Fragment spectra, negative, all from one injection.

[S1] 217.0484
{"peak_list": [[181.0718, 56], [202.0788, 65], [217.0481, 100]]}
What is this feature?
Composition C6H14ClO6-; not identified further.

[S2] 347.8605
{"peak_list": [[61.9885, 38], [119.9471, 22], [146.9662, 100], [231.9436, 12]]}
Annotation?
Likely inorganic or metal-containing ion.

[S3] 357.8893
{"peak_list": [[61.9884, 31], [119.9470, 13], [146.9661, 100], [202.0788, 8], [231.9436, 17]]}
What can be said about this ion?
Likely inorganic or metal-containing ion.

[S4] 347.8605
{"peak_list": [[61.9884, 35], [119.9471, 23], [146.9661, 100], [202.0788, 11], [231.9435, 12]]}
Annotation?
Likely inorganic or metal-containing ion.

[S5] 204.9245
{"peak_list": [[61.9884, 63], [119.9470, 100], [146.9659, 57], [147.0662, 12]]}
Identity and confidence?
Likely inorganic or metal-containing ion.

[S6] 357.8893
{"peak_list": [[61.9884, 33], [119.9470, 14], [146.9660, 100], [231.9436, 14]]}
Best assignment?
Likely inorganic or metal-containing ion.

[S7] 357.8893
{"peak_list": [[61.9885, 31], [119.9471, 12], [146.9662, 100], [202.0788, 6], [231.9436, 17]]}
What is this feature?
Likely inorganic or metal-containing ion.

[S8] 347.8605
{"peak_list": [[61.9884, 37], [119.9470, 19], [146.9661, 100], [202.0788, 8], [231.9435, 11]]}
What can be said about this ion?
Likely inorganic or metal-containing ion.

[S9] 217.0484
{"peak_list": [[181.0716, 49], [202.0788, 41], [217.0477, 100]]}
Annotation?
Likely Mannitol, OCC(O)C(O)C(O)C(O)CO or a close isomer (C6H14O6, [M+Cl]-).
Fragment ions: 181.0716: C6H13O6- (HCl lost); 217.0477: C6H14ClO6- (precursor)
Possible structures for C6H14O6 [M+Cl]- (probability): 0.73 Mannitol, OCC(O)C(O)C(O)C(O)CO; 0.06 2-(hydroxymethyl)pentane-1,2,3,4,5-pentol, OCC(O)C(O)C(O)(CO)CO; 0.05 3-(hydroxymethyl)pentane-1,2,3,4,5-pentol, OCC(O)C(O)(CO)C(O)CO; 0.03 1-(2,3-dihydroxypropoxy)propane-1,2,3-triol, OCC(O)COC(O)C(O)CO; 0.13 other

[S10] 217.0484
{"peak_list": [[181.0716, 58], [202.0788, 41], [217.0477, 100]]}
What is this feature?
Likely Mannitol, OCC(O)C(O)C(O)C(O)CO or a close isomer (C6H14O6, [M+Cl]-).
Fragment ions: 181.0716: C6H13O6- (HCl lost); 217.0477: C6H14ClO6- (precursor)
Possible structures for C6H14O6 [M+Cl]- (probability): 0.73 Mannitol, OCC(O)C(O)C(O)C(O)CO; 0.06 2-(hydroxymethyl)pentane-1,2,3,4,5-pentol, OCC(O)C(O)C(O)(CO)CO; 0.05 3-(hydroxymethyl)pentane-1,2,3,4,5-pentol, OCC(O)C(O)(CO)C(O)CO; 0.03 1-(2,3-dihydroxypropoxy)propane-1,2,3-triol, OCC(O)COC(O)C(O)CO; 0.13 other

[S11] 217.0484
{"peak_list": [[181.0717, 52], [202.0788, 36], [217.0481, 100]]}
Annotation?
Likely Mannitol, OCC(O)C(O)C(O)C(O)CO or a close isomer (C6H14O6, [M+Cl]-).
Fragment ions: 181.0717: C6H13O6- (HCl lost); 217.0481: C6H14ClO6- (precursor)
Possible structures for C6H14O6 [M+Cl]- (probability): 0.73 Mannitol, OCC(O)C(O)C(O)C(O)CO; 0.06 2-(hydroxymethyl)pentane-1,2,3,4,5-pentol, OCC(O)C(O)C(O)(CO)CO; 0.05 3-(hydroxymethyl)pentane-1,2,3,4,5-pentol, OCC(O)C(O)(CO)C(O)CO; 0.03 1-(2,3-dihydroxypropoxy)propane-1,2,3-triol, OCC(O)COC(O)C(O)CO; 0.13 other

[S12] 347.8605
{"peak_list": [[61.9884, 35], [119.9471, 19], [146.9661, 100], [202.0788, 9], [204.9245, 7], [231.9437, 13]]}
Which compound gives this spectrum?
Likely inorganic or metal-containing ion.

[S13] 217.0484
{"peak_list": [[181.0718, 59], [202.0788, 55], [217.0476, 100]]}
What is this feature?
Likely Mannitol, OCC(O)C(O)C(O)C(O)CO or a close isomer (C6H14O6, [M+Cl]-).
Fragment ions: 181.0718: C6H13O6- (HCl lost); 217.0476: C6H14ClO6- (precursor)
Possible structures for C6H14O6 [M+Cl]- (probability): 0.73 Mannitol, OCC(O)C(O)C(O)C(O)CO; 0.06 2-(hydroxymethyl)pentane-1,2,3,4,5-pentol, OCC(O)C(O)C(O)(CO)CO; 0.05 3-(hydroxymethyl)pentane-1,2,3,4,5-pentol, OCC(O)C(O)(CO)C(O)CO; 0.03 1-(2,3-dihydroxypropoxy)propane-1,2,3-triol, OCC(O)COC(O)C(O)CO; 0.13 other

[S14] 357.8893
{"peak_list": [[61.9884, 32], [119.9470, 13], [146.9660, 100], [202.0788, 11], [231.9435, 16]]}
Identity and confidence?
Likely inorganic or metal-containing ion.

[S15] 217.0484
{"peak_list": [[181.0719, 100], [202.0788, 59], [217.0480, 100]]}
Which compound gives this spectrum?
Likely Mannitol, OCC(O)C(O)C(O)C(O)CO or a close isomer (C6H14O6, [M+Cl]-). Class: Organooxygen compounds.
Fragment ions: 181.0719: C6H13O6- (HCl lost); 217.0480: C6H14ClO6- (precursor)
Possible structures for C6H14O6 [M+Cl]- (probability): 0.73 Mannitol, OCC(O)C(O)C(O)C(O)CO; 0.06 2-(hydroxymethyl)pentane-1,2,3,4,5-pentol, OCC(O)C(O)C(O)(CO)CO; 0.05 3-(hydroxymethyl)pentane-1,2,3,4,5-pentol, OCC(O)C(O)(CO)C(O)CO; 0.03 1-(2,3-dihydroxypropoxy)propane-1,2,3-triol, OCC(O)COC(O)C(O)CO; 0.13 other

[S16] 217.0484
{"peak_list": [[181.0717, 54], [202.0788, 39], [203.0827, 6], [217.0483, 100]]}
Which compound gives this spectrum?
Likely Mannitol, OCC(O)C(O)C(O)C(O)CO or a close isomer (C6H14O6, [M+Cl]-). Class: Organooxygen compounds.
Fragment ions: 181.0717: C6H13O6- (HCl lost); 217.0483: C6H14ClO6- (precursor)
Possible structures for C6H14O6 [M+Cl]- (probability): 0.73 Mannitol, OCC(O)C(O)C(O)C(O)CO; 0.06 2-(hydroxymethyl)pentane-1,2,3,4,5-pentol, OCC(O)C(O)C(O)(CO)CO; 0.05 3-(hydroxymethyl)pentane-1,2,3,4,5-pentol, OCC(O)C(O)(CO)C(O)CO; 0.03 1-(2,3-dihydroxypropoxy)propane-1,2,3-triol, OCC(O)COC(O)C(O)CO; 0.13 other

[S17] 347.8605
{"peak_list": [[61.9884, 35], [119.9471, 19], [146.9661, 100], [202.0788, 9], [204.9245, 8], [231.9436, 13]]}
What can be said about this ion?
Likely inorganic or metal-containing ion.

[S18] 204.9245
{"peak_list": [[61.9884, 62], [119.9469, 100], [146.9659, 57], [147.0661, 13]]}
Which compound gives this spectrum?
Likely inorganic or metal-containing ion.

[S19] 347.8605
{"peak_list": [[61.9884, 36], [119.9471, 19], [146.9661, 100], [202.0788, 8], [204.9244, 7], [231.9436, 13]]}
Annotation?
Likely inorganic or metal-containing ion.

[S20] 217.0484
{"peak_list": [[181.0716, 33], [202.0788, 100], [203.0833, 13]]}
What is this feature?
Composition C6H14ClO6-; not identified further. Some main peaks are unassigned, so the spectrum may be mixed.

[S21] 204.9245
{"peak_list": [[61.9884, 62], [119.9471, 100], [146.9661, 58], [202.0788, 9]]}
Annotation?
Likely inorganic or metal-containing ion.

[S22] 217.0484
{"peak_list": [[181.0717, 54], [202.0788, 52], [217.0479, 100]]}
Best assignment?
Likely Mannitol, OCC(O)C(O)C(O)C(O)CO or a close isomer (C6H14O6, [M+Cl]-). Class: Organooxygen compounds.
Fragment ions: 181.0717: C6H13O6- (HCl lost); 217.0479: C6H14ClO6- (precursor)
Possible structures for C6H14O6 [M+Cl]- (probability): 0.73 Mannitol, OCC(O)C(O)C(O)C(O)CO; 0.06 2-(hydroxymethyl)pentane-1,2,3,4,5-pentol, OCC(O)C(O)C(O)(CO)CO; 0.05 3-(hydroxymethyl)pentane-1,2,3,4,5-pentol, OCC(O)C(O)(CO)C(O)CO; 0.03 1-(2,3-dihydroxypropoxy)propane-1,2,3-triol, OCC(O)COC(O)C(O)CO; 0.13 other

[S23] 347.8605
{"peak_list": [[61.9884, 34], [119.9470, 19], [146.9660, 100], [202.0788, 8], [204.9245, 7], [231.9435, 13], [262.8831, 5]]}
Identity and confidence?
Likely inorganic or metal-containing ion.

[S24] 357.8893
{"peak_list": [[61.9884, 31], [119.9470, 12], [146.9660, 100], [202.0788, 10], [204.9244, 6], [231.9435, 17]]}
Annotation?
Likely inorganic or metal-containing ion.

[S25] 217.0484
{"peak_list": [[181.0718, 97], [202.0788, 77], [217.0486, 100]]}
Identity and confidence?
Likely Mannitol, OCC(O)C(O)C(O)C(O)CO or a close isomer (C6H14O6, [M+Cl]-).
Fragment ions: 181.0718: C6H13O6- (HCl lost); 217.0486: C6H14ClO6- (precursor)
Possible structures for C6H14O6 [M+Cl]- (probability): 0.73 Mannitol, OCC(O)C(O)C(O)C(O)CO; 0.06 2-(hydroxymethyl)pentane-1,2,3,4,5-pentol, OCC(O)C(O)C(O)(CO)CO; 0.05 3-(hydroxymethyl)pentane-1,2,3,4,5-pentol, OCC(O)C(O)(CO)C(O)CO; 0.03 1-(2,3-dihydroxypropoxy)propane-1,2,3-triol, OCC(O)COC(O)C(O)CO; 0.13 other
